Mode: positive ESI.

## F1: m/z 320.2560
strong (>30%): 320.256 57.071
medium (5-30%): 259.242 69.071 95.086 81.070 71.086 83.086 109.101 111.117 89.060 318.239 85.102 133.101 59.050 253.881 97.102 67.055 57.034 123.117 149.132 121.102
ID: By mass alone: 123.117 C9H15+, 111.117 C8H15+, 109.101 C8H13+, 97.102 C7H13+, 95.086 C7H11+, 89.060 C4H9O2+, 85.102 C6H13+, 83.086 C6H11+, 81.070 C6H9+, 71.086 C5H11+, 69.071 C5H9+, 67.055 C5H7+, 59.050 C3H7O+, 57.071 C4H9+, 57.034 C3H5O+. Retention 36.9 min.

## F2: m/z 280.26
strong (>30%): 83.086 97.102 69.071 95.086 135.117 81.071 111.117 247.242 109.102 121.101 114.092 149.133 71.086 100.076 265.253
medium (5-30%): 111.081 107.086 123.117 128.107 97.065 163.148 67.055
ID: By mass alone: 71.086 C5H11+, 69.071 C5H9+, 67.055 C5H7+. Retention 36.8 min.

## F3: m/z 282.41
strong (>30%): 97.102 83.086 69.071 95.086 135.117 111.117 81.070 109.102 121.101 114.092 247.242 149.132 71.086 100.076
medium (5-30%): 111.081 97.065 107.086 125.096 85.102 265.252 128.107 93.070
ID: By mass alone: 81.070 C6H9+, 71.086 C5H11+, 69.071 C5H9+. Retention 36.8 min.

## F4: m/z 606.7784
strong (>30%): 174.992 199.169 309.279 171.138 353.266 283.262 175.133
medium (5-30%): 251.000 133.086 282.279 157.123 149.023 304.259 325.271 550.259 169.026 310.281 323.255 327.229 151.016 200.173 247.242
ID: No confident match or formula. Retention 36.8 min.

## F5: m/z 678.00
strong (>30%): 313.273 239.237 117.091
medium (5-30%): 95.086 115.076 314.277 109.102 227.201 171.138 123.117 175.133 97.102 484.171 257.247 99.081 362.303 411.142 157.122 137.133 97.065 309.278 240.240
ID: By mass alone: 137.133 C10H17+, 123.117 C9H15+, 117.091 C6H13O2+, 115.076 C6H11O2+, 109.102 C8H13+, 99.081 C6H11O+, 97.102 C7H13+, 97.065 C6H9O+, 95.086 C7H11+. Retention 36.9 min.

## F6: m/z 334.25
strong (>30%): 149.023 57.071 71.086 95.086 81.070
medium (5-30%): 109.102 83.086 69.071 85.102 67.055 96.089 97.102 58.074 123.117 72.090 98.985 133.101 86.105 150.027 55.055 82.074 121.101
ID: By mass alone: 123.117 C9H15+, 121.101 C9H13+, 109.102 C8H13+, 97.102 C7H13+, 95.086 C7H11+, 85.102 C6H13+, 83.086 C6H11+, 81.070 C6H9+, 71.086 C5H11+, 69.071 C5H9+, 67.055 C5H7+, 57.071 C4H9+, 55.055 C4H7+. Retention 36.8 min.

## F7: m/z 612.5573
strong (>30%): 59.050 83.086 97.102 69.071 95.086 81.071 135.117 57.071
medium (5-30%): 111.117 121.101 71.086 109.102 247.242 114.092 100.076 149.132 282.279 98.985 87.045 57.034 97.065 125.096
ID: By mass alone: 135.117 C10H15+, 125.096 C8H13O+, 121.101 C9H13+, 114.092 C6H12NO+, 111.117 C8H15+, 109.102 C8H13+, 100.076 C5H10NO+, 97.102 C7H13+, 97.065 C6H9O+, 95.086 C7H11+, 87.045 C4H7O2+, 83.086 C6H11+, 81.071 C6H9+, 71.086 C5H11+, 69.071 C5H9+, 59.050 C3H7O+. Retention 36.9 min.

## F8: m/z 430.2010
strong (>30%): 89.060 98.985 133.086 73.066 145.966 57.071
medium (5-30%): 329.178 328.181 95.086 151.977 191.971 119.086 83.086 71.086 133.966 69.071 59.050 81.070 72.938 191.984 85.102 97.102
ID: By mass alone: 119.086 C9H11+, 97.102 C7H13+, 95.086 C7H11+, 89.060 C4H9O2+, 85.102 C6H13+, 83.086 C6H11+, 81.070 C6H9+, 73.066 C4H9O+, 71.086 C5H11+, 69.071 C5H9+. Retention 36.9 min.

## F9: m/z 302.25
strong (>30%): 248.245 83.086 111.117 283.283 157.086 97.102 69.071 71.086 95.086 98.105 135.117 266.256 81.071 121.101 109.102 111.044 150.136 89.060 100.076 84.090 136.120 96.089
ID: By mass alone: 111.117 C8H15+, 109.102 C8H13+, 100.076 C5H10NO+, 97.102 C7H13+, 95.086 C7H11+, 89.060 C4H9O2+, 83.086 C6H11+, 81.071 C6H9+, 71.086 C5H11+, 69.071 C5H9+. Retention 36.9 min.

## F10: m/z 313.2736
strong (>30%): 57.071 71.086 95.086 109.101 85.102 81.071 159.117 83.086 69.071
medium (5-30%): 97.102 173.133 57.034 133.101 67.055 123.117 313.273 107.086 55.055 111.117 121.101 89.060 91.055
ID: By mass alone: 123.117 C9H15+, 111.117 C8H15+, 109.101 C8H13+, 107.086 C8H11+, 97.102 C7H13+, 95.086 C7H11+, 91.055 C7H7+, 89.060 C4H9O2+, 85.102 C6H13+, 83.086 C6H11+, 81.071 C6H9+, 71.086 C5H11+, 69.071 C5H9+, 67.055 C5H7+. Retention 36.8 min.

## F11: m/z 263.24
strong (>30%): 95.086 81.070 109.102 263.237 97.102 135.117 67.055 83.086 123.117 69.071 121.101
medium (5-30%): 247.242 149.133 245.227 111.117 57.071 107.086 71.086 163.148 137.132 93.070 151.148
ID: By mass alone: 57.071 C4H9+. Retention 36.8 min.

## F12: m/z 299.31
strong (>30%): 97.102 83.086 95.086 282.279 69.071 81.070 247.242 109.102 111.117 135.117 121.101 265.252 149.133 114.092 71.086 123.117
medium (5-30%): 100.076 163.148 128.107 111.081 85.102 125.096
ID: By mass alone: 97.102 C7H13+, 95.086 C7H11+, 85.102 C6H13+, 83.086 C6H11+, 81.070 C6H9+, 71.086 C5H11+, 69.071 C5H9+. Retention 36.9 min.

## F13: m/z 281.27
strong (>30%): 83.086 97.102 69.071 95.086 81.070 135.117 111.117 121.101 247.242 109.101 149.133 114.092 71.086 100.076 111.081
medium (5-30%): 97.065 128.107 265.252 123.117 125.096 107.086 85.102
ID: By mass alone: 81.070 C6H9+, 71.086 C5H11+, 69.071 C5H9+. Retention 36.8 min.

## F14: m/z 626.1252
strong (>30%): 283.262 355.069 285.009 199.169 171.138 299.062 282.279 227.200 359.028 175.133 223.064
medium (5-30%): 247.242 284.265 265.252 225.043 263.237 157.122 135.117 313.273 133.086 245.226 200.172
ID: Reads as siloxane background ion. Retention 36.8 min.

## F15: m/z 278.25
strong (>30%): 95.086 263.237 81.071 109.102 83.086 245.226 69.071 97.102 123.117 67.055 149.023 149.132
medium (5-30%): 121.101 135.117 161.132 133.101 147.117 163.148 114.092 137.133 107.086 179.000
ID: By mass alone: 123.117 C9H15+, 121.101 C9H13+, 114.092 C6H12NO+, 109.102 C8H13+, 107.086 C8H11+, 97.102 C7H13+, 95.086 C7H11+, 83.086 C6H11+, 81.071 C6H9+, 69.071 C5H9+, 67.055 C5H7+. Retention 36.8 min.

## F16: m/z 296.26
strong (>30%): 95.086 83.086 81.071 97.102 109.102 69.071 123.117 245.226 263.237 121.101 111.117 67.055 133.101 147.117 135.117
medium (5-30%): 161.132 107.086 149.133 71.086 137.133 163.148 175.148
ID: By mass alone: 149.133 C11H17+, 137.133 C10H17+, 135.117 C10H15+, 123.117 C9H15+, 121.101 C9H13+, 111.117 C8H15+, 109.102 C8H13+, 107.086 C8H11+, 97.102 C7H13+, 95.086 C7H11+, 83.086 C6H11+, 81.071 C6H9+, 71.086 C5H11+, 69.071 C5H9+, 67.055 C5H7+. Retention 36.9 min.

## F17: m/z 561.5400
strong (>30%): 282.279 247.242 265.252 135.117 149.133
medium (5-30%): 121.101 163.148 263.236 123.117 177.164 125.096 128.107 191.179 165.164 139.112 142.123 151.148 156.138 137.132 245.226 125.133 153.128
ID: By mass alone: 163.148 C12H19+, 149.133 C11H17+, 135.117 C10H15+, 125.133 C9H17+, 125.096 C8H13O+, 123.117 C9H15+, 121.101 C9H13+. Retention 36.9 min.

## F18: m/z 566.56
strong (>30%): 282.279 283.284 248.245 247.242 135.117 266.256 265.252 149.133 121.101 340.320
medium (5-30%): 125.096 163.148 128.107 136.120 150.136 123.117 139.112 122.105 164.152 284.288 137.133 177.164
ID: By mass alone: 163.148 C12H19+, 149.133 C11H17+, 137.133 C10H17+, 135.117 C10H15+, 128.107 C7H14NO+, 125.096 C8H13O+, 123.117 C9H15+, 121.101 C9H13+. Retention 36.8 min.

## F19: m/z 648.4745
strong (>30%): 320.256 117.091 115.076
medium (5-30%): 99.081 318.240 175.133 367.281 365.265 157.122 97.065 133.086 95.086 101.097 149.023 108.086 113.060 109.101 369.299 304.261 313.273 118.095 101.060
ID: By mass alone: 117.091 C6H13O2+, 115.076 C6H11O2+, 113.060 C6H9O2+, 109.101 C8H13+, 101.097 C6H13O+, 101.060 C5H9O2+, 99.081 C6H11O+, 97.065 C6H9O+, 95.086 C7H11+. Retention 37.0 min.

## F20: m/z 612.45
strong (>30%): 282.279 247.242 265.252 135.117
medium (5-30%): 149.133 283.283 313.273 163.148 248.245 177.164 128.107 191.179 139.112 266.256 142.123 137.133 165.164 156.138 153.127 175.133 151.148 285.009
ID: By mass alone: 151.148 C11H19+, 149.133 C11H17+, 142.123 C8H16NO+, 137.133 C10H17+, 135.117 C10H15+, 128.107 C7H14NO+. Retention 36.9 min.

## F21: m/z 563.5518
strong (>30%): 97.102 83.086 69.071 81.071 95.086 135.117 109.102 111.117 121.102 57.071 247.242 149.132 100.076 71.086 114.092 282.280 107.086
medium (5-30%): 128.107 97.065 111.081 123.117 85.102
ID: By mass alone: 135.117 C10H15+, 128.107 C7H14NO+, 123.117 C9H15+, 121.102 C9H13+, 114.092 C6H12NO+, 111.117 C8H15+, 111.081 C7H11O+, 109.102 C8H13+, 107.086 C8H11+, 100.076 C5H10NO+, 97.102 C7H13+, 97.065 C6H9O+, 95.086 C7H11+, 85.102 C6H13+, 83.086 C6H11+, 81.071 C6H9+, 71.086 C5H11+, 69.071 C5H9+. Retention 36.9 min.

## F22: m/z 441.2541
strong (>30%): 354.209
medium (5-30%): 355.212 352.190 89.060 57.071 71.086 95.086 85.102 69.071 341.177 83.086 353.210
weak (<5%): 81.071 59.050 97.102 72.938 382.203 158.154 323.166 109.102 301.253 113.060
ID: By mass alone: 95.086 C7H11+, 89.060 C4H9O2+, 85.102 C6H13+, 83.086 C6H11+, 71.086 C5H11+, 69.071 C5H9+. Retention 36.9 min.

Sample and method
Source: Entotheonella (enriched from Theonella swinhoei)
Instrument: Q Exactive
Title: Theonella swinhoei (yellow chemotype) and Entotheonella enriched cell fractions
